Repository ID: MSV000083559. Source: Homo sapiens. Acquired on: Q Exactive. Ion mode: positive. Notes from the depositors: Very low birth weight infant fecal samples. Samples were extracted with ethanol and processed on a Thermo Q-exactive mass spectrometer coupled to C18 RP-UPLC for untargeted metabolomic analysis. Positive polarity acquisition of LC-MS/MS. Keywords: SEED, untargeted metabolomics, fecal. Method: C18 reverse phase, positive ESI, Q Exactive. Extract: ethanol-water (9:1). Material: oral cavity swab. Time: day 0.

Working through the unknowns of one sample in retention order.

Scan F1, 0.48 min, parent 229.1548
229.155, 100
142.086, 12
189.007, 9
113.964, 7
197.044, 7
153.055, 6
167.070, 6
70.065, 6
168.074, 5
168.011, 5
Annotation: Best ion formula, uncertain: C11H21N2O3+. A better scan would help confirm this.

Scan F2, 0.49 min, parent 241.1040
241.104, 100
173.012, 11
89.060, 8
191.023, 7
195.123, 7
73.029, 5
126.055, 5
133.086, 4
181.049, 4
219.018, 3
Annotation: Best ion formula, uncertain: C10H18NaO5+.

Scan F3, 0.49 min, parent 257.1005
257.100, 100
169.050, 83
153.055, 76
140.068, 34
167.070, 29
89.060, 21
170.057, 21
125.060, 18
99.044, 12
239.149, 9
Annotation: Precursor loses C5H8O4 to 125.060. Small ions: 89.060 C4H9O2+. Often a marker: 89.060 (polyethylene glycol unit); isomers are possible. No confident formula. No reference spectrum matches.
